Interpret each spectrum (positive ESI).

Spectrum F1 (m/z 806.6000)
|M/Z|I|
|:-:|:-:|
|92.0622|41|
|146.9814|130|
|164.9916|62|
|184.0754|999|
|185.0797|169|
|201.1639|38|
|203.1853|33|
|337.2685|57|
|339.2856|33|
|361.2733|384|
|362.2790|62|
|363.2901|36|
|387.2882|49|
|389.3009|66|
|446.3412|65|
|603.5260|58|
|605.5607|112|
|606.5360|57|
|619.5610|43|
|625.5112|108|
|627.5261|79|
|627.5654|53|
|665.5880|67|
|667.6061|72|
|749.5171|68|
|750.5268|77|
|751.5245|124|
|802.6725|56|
Ion formula probably C47H85NO7P+. This scan alone may not settle the call. (p = 0.64). tR 8.4 min.
Peak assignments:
- 667.6061 C45H79O3+
- 446.3412 C24H49NO4P+
- 361.2733 C23H37O3+

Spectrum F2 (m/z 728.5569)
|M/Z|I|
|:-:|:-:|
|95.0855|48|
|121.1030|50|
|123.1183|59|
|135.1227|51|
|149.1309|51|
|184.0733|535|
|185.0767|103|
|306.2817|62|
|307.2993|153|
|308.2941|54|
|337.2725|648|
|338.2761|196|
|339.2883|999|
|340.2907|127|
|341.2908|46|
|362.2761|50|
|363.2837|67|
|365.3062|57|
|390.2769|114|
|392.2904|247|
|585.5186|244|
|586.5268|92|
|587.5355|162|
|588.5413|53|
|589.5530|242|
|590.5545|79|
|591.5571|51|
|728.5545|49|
Ion formula C41H79NO7P+; adduct and structure open. tR 8.6 min.

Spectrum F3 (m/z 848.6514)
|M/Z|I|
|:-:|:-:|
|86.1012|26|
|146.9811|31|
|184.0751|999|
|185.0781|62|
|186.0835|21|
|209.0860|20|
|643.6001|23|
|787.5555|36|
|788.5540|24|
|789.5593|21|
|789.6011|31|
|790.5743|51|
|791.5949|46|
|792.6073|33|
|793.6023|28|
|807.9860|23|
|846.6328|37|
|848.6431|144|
Likely formula C50H90NO7P ([M+H]+, ion C50H91NO7P+). (p = 0.76). tR 8.4 min.
Peak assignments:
- 791.5949 C47H84O7P+
- 790.5743 C46H81NO7P+

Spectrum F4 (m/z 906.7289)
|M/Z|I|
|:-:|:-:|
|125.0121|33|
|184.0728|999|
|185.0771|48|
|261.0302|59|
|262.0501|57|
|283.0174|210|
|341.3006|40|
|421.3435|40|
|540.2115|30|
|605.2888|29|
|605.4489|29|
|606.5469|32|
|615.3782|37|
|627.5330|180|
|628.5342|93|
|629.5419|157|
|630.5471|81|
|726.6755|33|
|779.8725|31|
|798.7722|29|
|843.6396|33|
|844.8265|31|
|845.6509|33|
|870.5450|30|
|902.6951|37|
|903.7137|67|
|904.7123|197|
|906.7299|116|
Ion formula probably C54H101NO7P+. (p = 0.74). tR 8.8 min.
Peak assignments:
- 906.7299 precursor
- 630.5471 C40H72NO4+
- 628.5342 C40H70NO4+

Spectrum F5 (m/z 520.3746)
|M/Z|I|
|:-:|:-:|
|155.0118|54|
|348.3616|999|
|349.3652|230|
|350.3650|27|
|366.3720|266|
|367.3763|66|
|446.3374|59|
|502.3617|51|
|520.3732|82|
Likely the lipid LPE O-22:2 (C27H54NO6P, [M+H]+). This scan alone may not settle the call. (p = 0.83). tR 8.4 min.
Peak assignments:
- 520.3732 precursor
- 348.3616 C24H46N+
- 155.0118 C3H8O5P+

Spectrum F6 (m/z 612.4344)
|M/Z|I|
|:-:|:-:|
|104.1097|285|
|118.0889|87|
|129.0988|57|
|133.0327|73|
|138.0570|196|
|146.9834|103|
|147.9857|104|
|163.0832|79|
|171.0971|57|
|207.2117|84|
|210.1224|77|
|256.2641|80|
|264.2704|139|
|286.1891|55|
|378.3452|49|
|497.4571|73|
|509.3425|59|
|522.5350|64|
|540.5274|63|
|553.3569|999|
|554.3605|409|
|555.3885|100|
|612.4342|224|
Ion formula C32H64NNaO6P+; adduct and structure open. Another ion of the same compound would help confirm this. Much of the strong signal is not assigned to this ion. tR 8.7 min.

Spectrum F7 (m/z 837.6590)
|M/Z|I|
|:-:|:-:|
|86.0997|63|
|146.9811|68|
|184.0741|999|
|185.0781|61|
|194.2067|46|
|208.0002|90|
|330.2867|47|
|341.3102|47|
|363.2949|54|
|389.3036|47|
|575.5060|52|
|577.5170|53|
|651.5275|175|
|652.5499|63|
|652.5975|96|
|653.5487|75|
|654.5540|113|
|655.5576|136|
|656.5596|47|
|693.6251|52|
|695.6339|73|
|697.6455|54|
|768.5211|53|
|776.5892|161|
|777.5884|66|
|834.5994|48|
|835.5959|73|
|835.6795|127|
Ion formula probably C49H91NO7P+. tR 8.9 min.

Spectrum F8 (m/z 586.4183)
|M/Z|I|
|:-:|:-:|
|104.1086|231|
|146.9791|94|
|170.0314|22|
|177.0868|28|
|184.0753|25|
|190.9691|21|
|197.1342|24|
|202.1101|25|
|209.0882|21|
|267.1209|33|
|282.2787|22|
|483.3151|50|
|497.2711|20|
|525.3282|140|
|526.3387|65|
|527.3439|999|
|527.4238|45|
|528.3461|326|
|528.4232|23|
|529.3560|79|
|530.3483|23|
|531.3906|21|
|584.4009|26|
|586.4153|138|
Ion formula C30H62NNaO6P+; adduct and structure open. tR 8.5 min.

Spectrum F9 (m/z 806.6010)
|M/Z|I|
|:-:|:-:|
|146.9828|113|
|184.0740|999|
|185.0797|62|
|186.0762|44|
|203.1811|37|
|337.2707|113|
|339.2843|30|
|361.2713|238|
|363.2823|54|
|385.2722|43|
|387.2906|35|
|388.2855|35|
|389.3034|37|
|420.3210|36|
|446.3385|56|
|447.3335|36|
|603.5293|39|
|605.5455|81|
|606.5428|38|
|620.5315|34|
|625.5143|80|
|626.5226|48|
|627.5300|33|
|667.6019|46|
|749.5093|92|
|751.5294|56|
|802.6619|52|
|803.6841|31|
Ion formula probably C47H85NO7P+. This scan alone may not settle the call. (p = 0.71). tR 8.6 min.
Peak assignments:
- 446.3385 C24H49NO4P+
- 385.2722 C18H42O6P+

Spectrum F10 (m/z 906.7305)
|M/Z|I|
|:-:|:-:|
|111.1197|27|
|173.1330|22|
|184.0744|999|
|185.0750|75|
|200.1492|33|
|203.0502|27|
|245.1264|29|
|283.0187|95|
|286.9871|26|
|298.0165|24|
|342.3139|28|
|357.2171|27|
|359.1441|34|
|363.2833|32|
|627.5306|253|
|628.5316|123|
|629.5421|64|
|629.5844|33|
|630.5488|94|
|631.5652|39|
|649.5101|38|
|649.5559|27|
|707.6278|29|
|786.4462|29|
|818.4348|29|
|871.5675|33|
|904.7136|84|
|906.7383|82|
Likely formula C54H100NO7P ([M+H]+, ion C54H101NO7P+). This scan alone may not settle the call. (p = 0.80). tR 8.9 min.
Peak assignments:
- 906.7383 precursor
- 630.5488 C40H72NO4+

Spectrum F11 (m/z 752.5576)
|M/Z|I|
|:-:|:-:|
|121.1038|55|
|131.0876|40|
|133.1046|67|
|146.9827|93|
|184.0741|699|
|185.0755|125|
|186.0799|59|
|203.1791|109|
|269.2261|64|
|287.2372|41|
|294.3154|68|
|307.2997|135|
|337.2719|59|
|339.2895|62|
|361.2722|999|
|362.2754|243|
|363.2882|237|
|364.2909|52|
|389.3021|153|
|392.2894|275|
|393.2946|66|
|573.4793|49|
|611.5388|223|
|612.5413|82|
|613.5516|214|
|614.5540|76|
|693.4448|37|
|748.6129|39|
Ion formula C43H79NO7P+; adduct and structure open. Class: Glycerophospholipids. (p = 0.99). tR 8.4 min.
Peak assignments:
- 339.2895 C21H39O3+
- 307.2997 C21H39O+
- 294.3154 C20H40N+
- 287.2372 C20H31O+
- 269.2261 C20H29+
- 203.1791 C15H23+

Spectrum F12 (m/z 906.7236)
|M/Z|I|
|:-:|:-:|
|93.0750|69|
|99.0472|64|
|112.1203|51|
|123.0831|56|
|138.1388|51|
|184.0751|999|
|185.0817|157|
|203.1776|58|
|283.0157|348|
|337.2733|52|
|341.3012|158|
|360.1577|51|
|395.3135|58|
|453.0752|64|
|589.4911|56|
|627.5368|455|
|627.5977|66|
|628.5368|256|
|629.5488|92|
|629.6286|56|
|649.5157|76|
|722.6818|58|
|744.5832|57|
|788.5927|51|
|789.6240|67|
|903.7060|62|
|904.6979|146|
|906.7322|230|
Likely formula C54H100NO7P ([M+H]+, ion C54H101NO7P+). This scan alone may not settle the call. (p = 0.79). tR 8.7 min.
Peak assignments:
- 906.7322 precursor
- 789.6240 C48H86O6P+
- 649.5157 C36H74O7P+
- 629.6286 C43H81O2+
- 628.5368 C40H70NO4+
- 627.5368 C41H71O4+
- 360.1577 C16H27NO6P+
- 337.2733 C21H37O3+
- 185.0817 C9H13O4+

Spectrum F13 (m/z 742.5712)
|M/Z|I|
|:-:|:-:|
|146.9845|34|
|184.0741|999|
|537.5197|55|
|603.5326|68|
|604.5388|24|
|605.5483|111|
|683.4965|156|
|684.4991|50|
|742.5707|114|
Likely the lipid PC O-34:3 (C42H80NO7P, [M+H]+). (p = 0.77). tR 8.4 min.

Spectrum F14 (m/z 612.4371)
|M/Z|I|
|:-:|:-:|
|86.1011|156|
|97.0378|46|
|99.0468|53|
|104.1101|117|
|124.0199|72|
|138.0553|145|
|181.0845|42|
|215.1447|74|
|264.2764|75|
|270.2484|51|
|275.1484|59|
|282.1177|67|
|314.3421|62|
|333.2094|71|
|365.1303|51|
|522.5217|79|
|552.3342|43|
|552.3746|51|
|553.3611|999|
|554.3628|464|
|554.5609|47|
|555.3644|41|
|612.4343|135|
Ion formula C32H64NNaO6P+; adduct and structure open. Another ion of the same compound would help confirm this. tR 8.7 min.

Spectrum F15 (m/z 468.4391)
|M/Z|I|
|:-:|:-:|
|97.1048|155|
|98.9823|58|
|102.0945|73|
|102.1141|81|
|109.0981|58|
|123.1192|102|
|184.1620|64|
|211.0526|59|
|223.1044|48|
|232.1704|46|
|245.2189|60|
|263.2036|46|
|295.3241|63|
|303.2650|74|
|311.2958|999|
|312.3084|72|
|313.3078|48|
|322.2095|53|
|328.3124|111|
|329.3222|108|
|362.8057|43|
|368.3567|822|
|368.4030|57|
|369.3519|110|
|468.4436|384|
Ion formula probably C29H58NO3+. (p = 0.74). tR 8.9 min.
Peak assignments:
- 468.4436 precursor
- 369.3519 C27H45+
- 368.3567 C23H46NO2+
- 311.2958 C20H39O2+

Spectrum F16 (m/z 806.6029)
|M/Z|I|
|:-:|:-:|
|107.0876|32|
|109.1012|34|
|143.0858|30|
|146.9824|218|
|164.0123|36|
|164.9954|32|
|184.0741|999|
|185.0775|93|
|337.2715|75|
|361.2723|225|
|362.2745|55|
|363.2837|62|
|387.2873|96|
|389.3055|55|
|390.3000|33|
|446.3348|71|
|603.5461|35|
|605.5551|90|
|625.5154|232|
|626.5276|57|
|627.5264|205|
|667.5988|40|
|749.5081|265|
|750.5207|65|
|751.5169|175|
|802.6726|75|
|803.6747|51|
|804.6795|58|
Ion formula probably C47H85NO7P+. This scan alone may not settle the call. (p = 0.72). tR 8.5 min.
Peak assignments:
- 626.5276 C37H73NO4P+
- 605.5551 C39H73O4+
- 389.3055 C25H41O3+

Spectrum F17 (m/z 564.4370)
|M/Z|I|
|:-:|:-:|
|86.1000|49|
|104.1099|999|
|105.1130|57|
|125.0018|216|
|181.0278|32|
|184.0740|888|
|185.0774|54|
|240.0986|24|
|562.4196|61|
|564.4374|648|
Ion formula probably C30H63NO6P+. This scan alone may not settle the call. (p = 0.80). tR 8.4 min.
Peak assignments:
- 564.4374 precursor
- 125.0018 C2H6O4P+

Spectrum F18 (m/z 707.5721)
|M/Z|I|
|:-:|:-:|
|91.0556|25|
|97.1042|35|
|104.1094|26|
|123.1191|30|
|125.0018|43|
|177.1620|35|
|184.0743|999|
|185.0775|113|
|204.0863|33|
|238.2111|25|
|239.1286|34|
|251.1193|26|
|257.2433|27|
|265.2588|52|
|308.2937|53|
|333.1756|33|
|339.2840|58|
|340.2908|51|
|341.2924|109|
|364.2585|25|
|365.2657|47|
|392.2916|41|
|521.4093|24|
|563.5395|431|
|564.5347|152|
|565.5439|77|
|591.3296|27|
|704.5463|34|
Ion formula probably C38H80N2O7P+. Another ion of the same compound would help confirm this. (p = 0.54). tR 8.7 min.
Peak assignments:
- 125.0018 C2H6O4P+

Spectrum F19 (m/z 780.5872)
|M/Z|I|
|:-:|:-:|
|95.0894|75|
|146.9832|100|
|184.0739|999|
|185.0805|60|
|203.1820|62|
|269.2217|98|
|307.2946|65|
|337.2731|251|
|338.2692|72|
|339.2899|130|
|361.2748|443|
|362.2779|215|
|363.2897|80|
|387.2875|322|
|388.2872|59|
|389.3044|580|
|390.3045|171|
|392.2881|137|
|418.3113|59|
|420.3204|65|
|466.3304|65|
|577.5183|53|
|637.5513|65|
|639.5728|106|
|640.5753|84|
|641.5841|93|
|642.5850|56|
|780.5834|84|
Ion formula probably C45H83NO7P+. Class: Glycerophospholipids. (p = 0.89). tR 8.8 min.
Peak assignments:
- 642.5850 C42H76NO3+
- 639.5728 C43H75O3+
- 466.3304 C23H49NO6P+
- 390.3045 C24H40NO3+
- 389.3044 C25H41O3+
- 388.2872 C24H38NO3+
- 363.2897 C23H39O3+
- 361.2748 C23H37O3+
- 339.2899 C21H39O3+
- 338.2692 C20H36NO3+
- 337.2731 C21H37O3+
- 203.1820 C15H23+
- 185.0805 C9H13O4+

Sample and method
Sample origin: Homo sapiens
Instrument: maXis
Study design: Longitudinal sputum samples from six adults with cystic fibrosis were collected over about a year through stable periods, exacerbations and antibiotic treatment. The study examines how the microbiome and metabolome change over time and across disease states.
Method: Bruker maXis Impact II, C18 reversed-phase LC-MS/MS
Clinical group: cystic fibrosis
Extract: ethyl acetate and methanol
Material: sputum
Title: Longitudinal CF Sputum Samples
MassIVE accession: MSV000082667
